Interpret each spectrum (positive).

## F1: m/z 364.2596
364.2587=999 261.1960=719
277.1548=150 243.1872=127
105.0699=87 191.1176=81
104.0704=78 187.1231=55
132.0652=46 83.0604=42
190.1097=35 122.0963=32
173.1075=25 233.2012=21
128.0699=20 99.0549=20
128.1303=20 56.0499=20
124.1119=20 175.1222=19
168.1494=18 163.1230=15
Tentative formulas, best first: C20H34N3O3+ (90% of fragment height). The first would be C20H33N3O3 as [M+H]+. Fragments with one fitting formula: 132.0652 C5H10NO3+, 105.0699 C8H9+, 104.0704 C4H10NO2+, 83.0604 C4H7N2+. Observed at 4.0 min.

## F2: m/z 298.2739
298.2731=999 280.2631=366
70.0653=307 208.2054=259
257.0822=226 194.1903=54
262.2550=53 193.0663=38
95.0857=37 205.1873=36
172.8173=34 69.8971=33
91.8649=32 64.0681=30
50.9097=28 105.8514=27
Tentative composition C18H36NO2+. Another ion of the same compound would help confirm this. Observed at 4.2 min.

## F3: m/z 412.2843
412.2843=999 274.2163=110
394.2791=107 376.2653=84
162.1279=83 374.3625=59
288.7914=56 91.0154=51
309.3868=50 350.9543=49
Composition C26H38NO3+; not identified further. Observed at 4.3 min.

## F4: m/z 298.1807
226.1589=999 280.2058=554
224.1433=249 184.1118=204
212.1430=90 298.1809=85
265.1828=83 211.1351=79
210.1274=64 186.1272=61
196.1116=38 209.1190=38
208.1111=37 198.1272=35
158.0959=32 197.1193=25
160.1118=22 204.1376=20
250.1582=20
Tentative composition C19H24NO2+. Observed at 4.4 min.

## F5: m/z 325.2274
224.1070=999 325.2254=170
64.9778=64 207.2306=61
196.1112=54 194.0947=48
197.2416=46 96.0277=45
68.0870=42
Peaks explained: 224.1070 C15H14NO+, 196.1112 C14H14N+. Tentative composition C21H29N2O+. Observed at 4.6 min.

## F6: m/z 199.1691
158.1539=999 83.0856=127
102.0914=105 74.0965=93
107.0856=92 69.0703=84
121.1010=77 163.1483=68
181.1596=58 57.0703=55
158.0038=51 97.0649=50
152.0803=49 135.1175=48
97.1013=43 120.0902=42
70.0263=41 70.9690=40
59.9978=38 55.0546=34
Likely formula C12H22O2 ([M+H]+, ion C12H23O2+). Some main peaks are unassigned, so the spectrum may be mixed. Observed at 4.7 min.

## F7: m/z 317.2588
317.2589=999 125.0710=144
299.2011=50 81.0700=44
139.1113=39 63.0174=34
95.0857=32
Tentative composition C20H33N2O+. Observed at 4.7 min.

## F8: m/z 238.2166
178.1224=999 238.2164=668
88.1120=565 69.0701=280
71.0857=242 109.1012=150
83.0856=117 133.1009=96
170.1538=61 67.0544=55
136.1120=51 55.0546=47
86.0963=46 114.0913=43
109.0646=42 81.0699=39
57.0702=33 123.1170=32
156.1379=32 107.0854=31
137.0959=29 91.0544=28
Main product ions: 88.1120 C5H14N+, 69.0701 C5H9+. Likely formula C15H27NO ([M+H]+, ion C15H28NO+). Observed at 4.7 min.

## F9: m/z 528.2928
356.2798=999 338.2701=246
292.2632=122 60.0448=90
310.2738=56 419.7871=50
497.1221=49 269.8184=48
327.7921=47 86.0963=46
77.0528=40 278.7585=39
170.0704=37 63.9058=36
Tentative formulas, best first: C23H47NO10P+ (66% of fragment height); C28H43NNaO7+ (66% of fragment height). Assuming C23H47NO10P+: fragment formulas: 356.2798 C20H38NO4+, 338.2701 C20H36NO3+, 292.2632 C19H34NO+, 60.0448 C2H6NO+. Observed at 4.7 min.

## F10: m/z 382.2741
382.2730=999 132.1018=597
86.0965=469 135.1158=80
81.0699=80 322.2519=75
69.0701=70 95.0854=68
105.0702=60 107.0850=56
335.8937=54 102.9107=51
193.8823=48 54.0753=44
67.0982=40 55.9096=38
Tentative composition C25H36NO2+. Observed at 4.8 min.

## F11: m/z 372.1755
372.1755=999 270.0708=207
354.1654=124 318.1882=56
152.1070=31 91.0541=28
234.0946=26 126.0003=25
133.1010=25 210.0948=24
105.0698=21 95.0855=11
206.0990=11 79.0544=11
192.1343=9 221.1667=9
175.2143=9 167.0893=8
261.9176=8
Tentative formulas, best first: C18H31NO3PS+ (82% of fragment height). Mass differences fit H2O to 354.1654. Fragments with one fitting formula: 152.1070 C9H14NO+, 133.1010 C10H13+, 105.0698 C8H9+, 95.0855 C7H11+, 91.0541 C7H7+, 79.0544 C6H7+. Observed at 4.8 min.

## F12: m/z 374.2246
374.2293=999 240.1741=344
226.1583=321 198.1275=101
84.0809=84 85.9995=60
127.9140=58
Tentative formulas, best first: C23H33ClNO+ (78% of fragment height). Fragments with one fitting formula: 84.0809 C5H10N+. Observed at 5.0 min.

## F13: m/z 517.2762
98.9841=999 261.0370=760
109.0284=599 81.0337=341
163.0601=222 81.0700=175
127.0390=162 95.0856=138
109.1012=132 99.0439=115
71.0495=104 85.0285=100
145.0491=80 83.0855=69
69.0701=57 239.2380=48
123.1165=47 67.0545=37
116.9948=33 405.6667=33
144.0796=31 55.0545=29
Tentative formulas, best first: C22H46O11P+ (93% of fragment height). Fragments with one fitting formula: 163.0601 C6H11O5+, 127.0390 C6H7O3+, 109.1012 C8H13+, 109.0284 C6H5O2+, 99.0439 C5H7O2+, 95.0856 C7H11+, 81.0700 C6H9+, 81.0337 C5H5O+. Observed at 5.1 min.

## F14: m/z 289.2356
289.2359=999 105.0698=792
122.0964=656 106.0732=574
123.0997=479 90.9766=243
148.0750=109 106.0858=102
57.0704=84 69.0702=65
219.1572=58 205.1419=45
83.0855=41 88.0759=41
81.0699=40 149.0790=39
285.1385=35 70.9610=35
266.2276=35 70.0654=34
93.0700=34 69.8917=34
Fragments with one fitting formula: 122.0964 C8H12N+, 88.0759 C4H10NO+, 83.0855 C6H11+, 81.0699 C6H9+, 69.0702 C5H9+, 57.0704 C4H9+. Observed at 5.3 min.

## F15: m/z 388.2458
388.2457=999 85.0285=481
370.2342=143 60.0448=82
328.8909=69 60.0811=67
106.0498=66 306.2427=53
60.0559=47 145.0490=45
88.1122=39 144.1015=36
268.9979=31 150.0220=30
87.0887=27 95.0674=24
Likely formula C21H35NO4 ([M+Na]+, ion C21H35NNaO4+). Another ion of the same compound would help confirm this. Observed at 5.4 min.

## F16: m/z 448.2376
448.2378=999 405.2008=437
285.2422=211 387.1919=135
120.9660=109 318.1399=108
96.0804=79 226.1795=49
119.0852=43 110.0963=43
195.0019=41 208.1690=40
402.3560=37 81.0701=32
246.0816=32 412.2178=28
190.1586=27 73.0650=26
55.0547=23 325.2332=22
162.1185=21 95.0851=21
Fragments with one fitting formula: 119.0852 C9H11+, 110.0963 C7H12N+, 96.0804 C6H10N+, 81.0701 C6H9+, 73.0650 C4H9O+, 55.0547 C4H7+. Observed at 5.5 min.

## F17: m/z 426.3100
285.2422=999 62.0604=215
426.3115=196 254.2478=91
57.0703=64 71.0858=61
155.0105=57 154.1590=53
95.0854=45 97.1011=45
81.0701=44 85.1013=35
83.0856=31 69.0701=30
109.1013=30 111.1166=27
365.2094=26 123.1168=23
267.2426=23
Fragments with one fitting formula: 154.1590 C10H20N+, 71.0858 C5H11+, 62.0604 C2H8NO+, 57.0703 C4H9+. Observed at 5.5 min.

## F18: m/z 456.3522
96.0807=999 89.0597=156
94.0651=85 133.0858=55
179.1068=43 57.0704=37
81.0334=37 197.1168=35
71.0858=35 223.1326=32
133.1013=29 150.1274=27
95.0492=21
Tentative composition C22H50NO8+. This scan alone may not settle the call. Observed at 5.6 min.

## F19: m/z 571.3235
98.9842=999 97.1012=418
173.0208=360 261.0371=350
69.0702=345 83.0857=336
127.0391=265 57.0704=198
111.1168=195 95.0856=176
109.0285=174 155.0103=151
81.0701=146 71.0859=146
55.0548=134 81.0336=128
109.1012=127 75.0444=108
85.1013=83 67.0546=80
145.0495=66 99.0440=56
Tentative composition C26H52O11P+. Observed at 6.0 min.

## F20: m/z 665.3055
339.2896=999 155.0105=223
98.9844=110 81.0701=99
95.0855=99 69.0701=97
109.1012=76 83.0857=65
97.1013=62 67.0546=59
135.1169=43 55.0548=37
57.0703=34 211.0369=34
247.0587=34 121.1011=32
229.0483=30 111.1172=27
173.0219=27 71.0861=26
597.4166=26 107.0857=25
Fragments with one fitting formula: 109.1012 C8H13+, 97.1013 C7H13+, 95.0855 C7H11+, 83.0857 C6H11+, 81.0701 C6H9+, 69.0701 C5H9+, 67.0546 C5H7+. Observed at 6.0 min.

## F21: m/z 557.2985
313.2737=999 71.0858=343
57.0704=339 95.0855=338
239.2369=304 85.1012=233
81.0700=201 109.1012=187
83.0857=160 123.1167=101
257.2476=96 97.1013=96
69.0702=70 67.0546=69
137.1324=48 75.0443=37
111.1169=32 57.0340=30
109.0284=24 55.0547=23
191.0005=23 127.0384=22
Probably SQMG 16:0, C25H48O11S, as [M+H]+. Observed at 6.0 min.

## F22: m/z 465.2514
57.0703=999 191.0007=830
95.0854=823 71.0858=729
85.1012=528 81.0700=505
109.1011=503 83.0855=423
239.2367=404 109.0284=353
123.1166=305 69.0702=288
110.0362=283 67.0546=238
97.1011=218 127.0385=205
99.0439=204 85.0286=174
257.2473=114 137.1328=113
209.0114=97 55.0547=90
Tentative formulas, best first: C22H41O8S+ (100% of fragment height). Fragments with one fitting formula: 109.1011 C8H13+, 109.0284 C6H5O2+, 95.0854 C7H11+, 85.1012 C6H13+, 83.0855 C6H11+, 81.0700 C6H9+, 71.0858 C5H11+, 57.0703 C4H9+. Observed at 6.1 min.

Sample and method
Source given for the study: environmental samples
Acquired on: Q Exactive
Method: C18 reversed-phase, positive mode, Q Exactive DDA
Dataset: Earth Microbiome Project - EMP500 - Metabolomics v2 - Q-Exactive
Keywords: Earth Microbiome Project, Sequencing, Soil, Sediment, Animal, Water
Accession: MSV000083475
